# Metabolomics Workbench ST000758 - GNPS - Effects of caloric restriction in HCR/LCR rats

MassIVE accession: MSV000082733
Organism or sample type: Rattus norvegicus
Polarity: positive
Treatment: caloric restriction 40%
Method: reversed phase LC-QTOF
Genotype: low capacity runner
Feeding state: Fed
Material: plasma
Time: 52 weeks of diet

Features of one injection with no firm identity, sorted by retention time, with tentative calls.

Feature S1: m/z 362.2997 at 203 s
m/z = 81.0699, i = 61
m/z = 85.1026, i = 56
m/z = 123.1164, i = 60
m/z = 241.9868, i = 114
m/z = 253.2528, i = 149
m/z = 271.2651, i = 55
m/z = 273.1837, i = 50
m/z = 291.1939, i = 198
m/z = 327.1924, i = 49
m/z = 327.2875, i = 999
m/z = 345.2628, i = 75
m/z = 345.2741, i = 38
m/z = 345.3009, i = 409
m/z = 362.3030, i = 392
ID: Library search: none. Tentative formulas, best first: C18H40N3O4+ (62% of fragment height). Under C18H40N3O4+: assigned ions: 271.2651 C17H35O2+, 253.2528 C17H33O+, 123.1164 C9H15+, 81.0699 C6H9+.

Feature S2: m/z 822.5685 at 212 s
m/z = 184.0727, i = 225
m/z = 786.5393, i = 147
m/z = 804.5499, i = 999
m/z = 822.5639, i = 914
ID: Probably PC 38:6;O, C46H80NO9P, as [M+H]+.
Peak assignments: m/z 822.5639 precursor | m/z 804.5499 C46H79NO8P+ (loss of H2O) | m/z 786.5393 C46H77NO7P+ (loss of 2 H2O) | m/z 184.0727 C5H15NO4P+

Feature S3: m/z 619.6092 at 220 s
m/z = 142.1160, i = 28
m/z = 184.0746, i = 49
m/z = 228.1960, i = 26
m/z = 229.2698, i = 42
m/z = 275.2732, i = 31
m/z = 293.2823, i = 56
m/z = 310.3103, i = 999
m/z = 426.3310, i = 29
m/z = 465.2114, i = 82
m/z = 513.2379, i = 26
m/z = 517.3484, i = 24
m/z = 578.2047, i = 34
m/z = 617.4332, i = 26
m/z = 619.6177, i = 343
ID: The ion at 310.3103 would be the monomer if this is a proton-bound dimer. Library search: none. Tentative formulas, best first: C40H79N2O2+ (31% of fragment height).

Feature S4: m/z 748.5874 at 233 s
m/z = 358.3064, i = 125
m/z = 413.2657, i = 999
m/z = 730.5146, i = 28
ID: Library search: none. Tentative formulas, best first: C41H83NO8P+ (92% of fragment height).

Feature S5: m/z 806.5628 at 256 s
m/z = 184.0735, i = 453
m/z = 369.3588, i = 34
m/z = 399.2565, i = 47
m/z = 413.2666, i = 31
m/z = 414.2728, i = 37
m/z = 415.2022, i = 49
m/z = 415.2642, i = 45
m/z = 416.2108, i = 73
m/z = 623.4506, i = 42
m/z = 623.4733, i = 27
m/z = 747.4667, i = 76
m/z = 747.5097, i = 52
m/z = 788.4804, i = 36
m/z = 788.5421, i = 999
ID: Tentative composition C46H81NO8P+. This scan alone may not settle the call.
Peak assignments: m/z 788.5421 C46H77O8P+• | m/z 415.2022 C24H32O4P+ | m/z 184.0735 C5H15NO4P+

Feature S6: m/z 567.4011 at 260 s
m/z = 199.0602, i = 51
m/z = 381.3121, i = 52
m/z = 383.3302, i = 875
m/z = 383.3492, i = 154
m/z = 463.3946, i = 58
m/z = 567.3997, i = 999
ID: [M+Na]+ of C34H56O5; a weak lead is COCCOC(=O)CCC(=O)OC1CCC2(C)C(=CCC3C2CCC2(C)C(C(C)CCCC(C)C)CCC32)C1 or something close to it. Likely class: Steroids and steroid derivatives. This ion alone may not settle the call.
Peak assignments: m/z 567.3997 precursor | m/z 381.3121 C25H42NaO+ | m/z 199.0602 C9H11O5+

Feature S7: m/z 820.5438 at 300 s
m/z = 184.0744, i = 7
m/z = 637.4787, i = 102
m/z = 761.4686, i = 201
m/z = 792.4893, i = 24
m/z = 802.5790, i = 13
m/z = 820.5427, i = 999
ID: Tentative composition C44H80NNaO9P+. This ion alone may not settle the call.

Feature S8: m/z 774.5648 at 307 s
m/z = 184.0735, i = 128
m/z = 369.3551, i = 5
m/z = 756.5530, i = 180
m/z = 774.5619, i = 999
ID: Tentatively the lipid PS O-36:2 (C42H80NO9P, [M+H]+).
Peak assignments: m/z 774.5619 precursor | m/z 756.5530 C42H79NO8P+ (loss of H2O) | m/z 184.0735 C5H15NO4P+

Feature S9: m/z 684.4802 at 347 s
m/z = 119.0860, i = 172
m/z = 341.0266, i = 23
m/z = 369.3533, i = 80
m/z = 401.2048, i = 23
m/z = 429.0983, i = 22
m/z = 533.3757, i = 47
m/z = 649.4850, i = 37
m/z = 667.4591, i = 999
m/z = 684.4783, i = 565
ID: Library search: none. No confident formula. Mass differences fit NH3 to 667.4591. By mass alone: 119.0860 C9H11+.

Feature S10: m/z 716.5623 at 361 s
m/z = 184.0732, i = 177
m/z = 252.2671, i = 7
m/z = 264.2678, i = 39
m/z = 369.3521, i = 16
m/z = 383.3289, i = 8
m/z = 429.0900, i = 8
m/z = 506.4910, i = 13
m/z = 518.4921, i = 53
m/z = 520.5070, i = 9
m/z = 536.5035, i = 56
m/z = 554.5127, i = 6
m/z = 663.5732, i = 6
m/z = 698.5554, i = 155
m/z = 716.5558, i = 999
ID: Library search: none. Tentative formulas, best first: C47H74NO4+ (81% of fragment height). Mass differences fit H2O to 698.5554, C6H12O6 to 536.5035.

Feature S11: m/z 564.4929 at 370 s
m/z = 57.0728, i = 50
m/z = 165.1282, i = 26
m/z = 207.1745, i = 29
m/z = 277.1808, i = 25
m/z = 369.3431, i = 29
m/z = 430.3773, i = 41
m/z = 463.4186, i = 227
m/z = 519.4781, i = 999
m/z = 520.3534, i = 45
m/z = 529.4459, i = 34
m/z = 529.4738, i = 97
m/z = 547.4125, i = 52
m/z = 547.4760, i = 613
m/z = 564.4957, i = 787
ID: Tentative composition C35H66NO4+.
Peak assignments: m/z 564.4957 precursor | m/z 547.4760 C35H63O4+ (loss of NH3) | m/z 519.4781 C34H63O3+ (loss of CH3NO)

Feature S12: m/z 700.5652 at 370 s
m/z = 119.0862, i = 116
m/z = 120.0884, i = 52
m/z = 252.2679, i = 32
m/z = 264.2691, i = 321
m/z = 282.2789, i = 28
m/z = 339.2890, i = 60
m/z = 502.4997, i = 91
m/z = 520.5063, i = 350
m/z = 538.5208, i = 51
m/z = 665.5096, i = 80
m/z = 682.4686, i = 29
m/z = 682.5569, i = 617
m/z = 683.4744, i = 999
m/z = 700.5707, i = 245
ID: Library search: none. No confident formula. Mass differences fit H2O to 682.5569, C6H12O6 to 520.5063. By mass alone: 119.0862 C9H11+.

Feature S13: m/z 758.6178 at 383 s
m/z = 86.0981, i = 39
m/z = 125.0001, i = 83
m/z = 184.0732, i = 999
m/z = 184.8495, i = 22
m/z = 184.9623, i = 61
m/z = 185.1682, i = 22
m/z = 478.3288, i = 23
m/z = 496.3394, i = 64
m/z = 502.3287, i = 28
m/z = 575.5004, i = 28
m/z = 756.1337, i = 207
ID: C42H85N3O6P+; most likely C42H81N2O6P as [M+NH4]+. No structure assigned.
Peak assignments: m/z 125.0001 C2H6O4P+

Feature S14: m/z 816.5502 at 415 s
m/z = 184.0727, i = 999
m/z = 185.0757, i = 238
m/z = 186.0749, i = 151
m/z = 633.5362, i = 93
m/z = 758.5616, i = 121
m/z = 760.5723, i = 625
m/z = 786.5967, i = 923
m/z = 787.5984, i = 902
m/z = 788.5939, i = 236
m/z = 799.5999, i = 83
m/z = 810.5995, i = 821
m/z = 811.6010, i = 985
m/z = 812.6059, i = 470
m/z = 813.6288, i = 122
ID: Tentative composition C47H79NO8P+.

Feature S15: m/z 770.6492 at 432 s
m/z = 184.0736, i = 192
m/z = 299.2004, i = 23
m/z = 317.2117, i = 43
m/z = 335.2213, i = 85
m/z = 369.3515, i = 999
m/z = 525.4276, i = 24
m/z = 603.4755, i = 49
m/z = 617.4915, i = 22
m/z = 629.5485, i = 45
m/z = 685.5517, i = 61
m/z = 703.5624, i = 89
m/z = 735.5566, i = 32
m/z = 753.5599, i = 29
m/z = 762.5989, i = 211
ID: Tentative composition C45H88NO8+.
Peak assignments: m/z 369.3515 C27H45+ | m/z 335.2213 C20H31O4+ | m/z 317.2117 C20H29O3+ | m/z 184.0736 C9H12O4+•

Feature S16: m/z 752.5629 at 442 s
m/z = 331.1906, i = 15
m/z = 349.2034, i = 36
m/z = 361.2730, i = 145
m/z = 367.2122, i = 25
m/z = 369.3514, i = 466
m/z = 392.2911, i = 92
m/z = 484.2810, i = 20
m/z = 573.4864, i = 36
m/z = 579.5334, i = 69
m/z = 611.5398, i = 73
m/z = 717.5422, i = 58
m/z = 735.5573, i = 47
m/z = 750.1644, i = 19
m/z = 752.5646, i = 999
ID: Probably PE O-38:5, C43H78NO7P, as [M+H]+. This scan alone may not settle the call.
Peak assignments: m/z 752.5646 precursor | m/z 717.5422 C43H76NO5P+• | m/z 611.5398 C41H71O3+ | m/z 579.5334 C37H71O4+ | m/z 573.4864 C37H65O4+ | m/z 484.2810 C25H43NO6P+ | m/z 392.2911 C20H43NO4P+ | m/z 369.3514 C27H45+ | m/z 361.2730 C23H37O3+

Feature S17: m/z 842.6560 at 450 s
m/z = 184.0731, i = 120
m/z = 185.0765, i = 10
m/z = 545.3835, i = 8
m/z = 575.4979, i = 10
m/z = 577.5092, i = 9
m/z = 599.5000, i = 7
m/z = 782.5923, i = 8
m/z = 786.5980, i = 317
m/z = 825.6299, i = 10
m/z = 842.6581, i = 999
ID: C48H93NO8P+; most likely C48H92NO8P as [M+H]+. No structure assigned. Likely class: Glycerophospholipids.
Peak assignments: m/z 842.6581 precursor | m/z 786.5980 C44H85NO8P+ (loss of C4H8) | m/z 184.0731 C5H15NO4P+

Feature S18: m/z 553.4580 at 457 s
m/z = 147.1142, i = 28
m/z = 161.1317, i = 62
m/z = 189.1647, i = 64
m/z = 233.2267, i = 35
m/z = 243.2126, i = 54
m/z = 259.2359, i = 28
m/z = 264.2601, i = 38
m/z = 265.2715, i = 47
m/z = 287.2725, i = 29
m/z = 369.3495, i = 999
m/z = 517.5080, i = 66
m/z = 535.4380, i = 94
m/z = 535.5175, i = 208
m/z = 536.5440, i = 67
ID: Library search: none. Tentative formulas, best first: C32H61N2O5+ (52% of fragment height).

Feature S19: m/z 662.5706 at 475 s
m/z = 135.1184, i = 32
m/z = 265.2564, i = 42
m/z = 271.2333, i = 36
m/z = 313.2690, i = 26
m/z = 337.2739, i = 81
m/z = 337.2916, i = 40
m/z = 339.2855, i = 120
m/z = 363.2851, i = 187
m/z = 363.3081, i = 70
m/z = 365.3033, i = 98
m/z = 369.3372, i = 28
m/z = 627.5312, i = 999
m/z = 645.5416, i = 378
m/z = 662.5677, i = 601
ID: Tentative composition C41H76NO5+. This scan alone may not settle the call.

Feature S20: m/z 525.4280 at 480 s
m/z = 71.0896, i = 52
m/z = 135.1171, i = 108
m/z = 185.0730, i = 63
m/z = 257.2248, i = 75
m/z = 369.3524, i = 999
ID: Tentative composition C35H57O3+.
Peak assignments: m/z 369.3524 C27H45+ | m/z 135.1171 C10H15+
Possible structures for C35H56O3 [M+H]+ (probability): CC1=C(C(=O)OC2CCC3(C)C(=CCC4C3CCC3(C)C(C(C)CCCC(C)C)CCC43)C2)OC(C)C1C 0.36 | other 0.64

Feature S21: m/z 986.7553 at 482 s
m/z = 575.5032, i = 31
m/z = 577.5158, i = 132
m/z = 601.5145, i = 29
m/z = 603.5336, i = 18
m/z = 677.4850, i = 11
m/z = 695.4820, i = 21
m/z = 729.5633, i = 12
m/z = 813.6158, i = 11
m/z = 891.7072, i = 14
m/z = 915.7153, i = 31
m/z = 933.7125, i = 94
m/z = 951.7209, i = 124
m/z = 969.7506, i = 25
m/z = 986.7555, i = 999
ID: Tentative composition C59H105NO8P+. Likely class: Glycerophospholipids.
Peak assignments: m/z 986.7555 precursor | m/z 969.7506 C59H104NO7P+• | m/z 951.7209 C59H100O7P+ (loss of H2O + NH3) | m/z 933.7125 C59H98O6P+ (loss of 2 H2O + NH3) | m/z 915.7153 C56H100O7P+ (loss of C3H5NO) | m/z 813.6158 C50H86O6P+ | m/z 603.5336 C39H71O4+ | m/z 575.5032 C37H67O4+

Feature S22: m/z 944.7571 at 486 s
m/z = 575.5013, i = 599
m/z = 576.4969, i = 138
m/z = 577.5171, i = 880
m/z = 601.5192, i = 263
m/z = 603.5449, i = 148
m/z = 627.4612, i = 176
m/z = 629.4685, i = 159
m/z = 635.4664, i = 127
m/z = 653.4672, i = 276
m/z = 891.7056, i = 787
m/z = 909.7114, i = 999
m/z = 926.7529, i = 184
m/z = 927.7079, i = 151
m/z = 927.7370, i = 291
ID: Tentative composition C57H102NO9+.
Peak assignments: m/z 891.7056 C57H95O7+ (loss of 2 H2O + NH3) | m/z 653.4672 C37H65O9+ | m/z 629.4685 C38H63NO6+• | m/z 627.4612 C39H63O6+ | m/z 601.5192 C39H69O4+ | m/z 577.5171 C37H69O4+ | m/z 575.5013 C37H67O4+

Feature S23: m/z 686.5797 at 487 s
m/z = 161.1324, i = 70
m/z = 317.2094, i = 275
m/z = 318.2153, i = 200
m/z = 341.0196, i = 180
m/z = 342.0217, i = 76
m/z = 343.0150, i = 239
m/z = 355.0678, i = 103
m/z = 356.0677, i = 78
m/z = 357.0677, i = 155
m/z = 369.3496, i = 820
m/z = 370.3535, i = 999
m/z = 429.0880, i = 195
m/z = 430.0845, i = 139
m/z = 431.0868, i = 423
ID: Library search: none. No confident formula. By mass alone: 161.1324 C12H17+.

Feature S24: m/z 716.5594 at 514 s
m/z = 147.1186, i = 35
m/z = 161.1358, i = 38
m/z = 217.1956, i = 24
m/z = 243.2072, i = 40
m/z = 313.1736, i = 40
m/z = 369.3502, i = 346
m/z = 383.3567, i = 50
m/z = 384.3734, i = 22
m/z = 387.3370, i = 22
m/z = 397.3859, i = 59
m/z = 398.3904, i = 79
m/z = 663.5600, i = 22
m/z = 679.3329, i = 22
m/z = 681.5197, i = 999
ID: Tentative composition C45H75NNaO4+. This ion alone may not settle the call.
Peak assignments: m/z 397.3859 C29H49+

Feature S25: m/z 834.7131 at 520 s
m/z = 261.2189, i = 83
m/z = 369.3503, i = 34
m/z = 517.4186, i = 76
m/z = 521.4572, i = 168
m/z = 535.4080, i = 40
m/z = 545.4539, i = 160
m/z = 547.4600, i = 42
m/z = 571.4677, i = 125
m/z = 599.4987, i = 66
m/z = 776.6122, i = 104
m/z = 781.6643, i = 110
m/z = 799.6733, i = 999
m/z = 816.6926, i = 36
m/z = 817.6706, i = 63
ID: Tentative composition C51H96NO7+.

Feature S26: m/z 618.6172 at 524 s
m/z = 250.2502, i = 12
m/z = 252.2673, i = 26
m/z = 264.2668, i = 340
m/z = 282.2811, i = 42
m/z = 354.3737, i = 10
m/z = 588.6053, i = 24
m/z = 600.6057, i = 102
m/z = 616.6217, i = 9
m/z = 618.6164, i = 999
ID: Ion formula C41H80NO2+; adduct and structure open.

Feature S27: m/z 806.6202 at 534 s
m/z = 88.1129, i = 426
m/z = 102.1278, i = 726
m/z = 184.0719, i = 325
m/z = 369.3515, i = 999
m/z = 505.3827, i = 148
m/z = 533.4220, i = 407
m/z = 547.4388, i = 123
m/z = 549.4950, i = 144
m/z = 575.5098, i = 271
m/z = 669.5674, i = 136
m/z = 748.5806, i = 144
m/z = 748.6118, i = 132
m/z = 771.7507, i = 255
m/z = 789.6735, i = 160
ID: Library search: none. No confident formula. By mass alone: 102.1278 C6H16N+, 88.1129 C5H14N+.

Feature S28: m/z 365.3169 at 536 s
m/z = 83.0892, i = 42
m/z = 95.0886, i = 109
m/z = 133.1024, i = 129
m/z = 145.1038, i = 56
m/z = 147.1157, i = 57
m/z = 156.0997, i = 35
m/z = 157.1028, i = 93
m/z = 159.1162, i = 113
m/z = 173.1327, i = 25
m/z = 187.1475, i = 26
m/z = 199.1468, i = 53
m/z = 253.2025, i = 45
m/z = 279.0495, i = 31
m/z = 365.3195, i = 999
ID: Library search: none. No confident formula. By mass alone: 173.1327 C13H17+, 133.1024 C10H13+.

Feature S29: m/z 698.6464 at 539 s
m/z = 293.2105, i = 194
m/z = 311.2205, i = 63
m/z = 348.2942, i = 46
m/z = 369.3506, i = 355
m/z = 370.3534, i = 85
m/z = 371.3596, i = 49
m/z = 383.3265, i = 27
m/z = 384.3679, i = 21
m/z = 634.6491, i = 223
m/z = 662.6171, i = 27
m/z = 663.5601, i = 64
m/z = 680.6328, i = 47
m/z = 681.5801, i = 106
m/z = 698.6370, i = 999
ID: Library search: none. Tentative formulas, best first: C43H88NO3S+ (59% of fragment height).
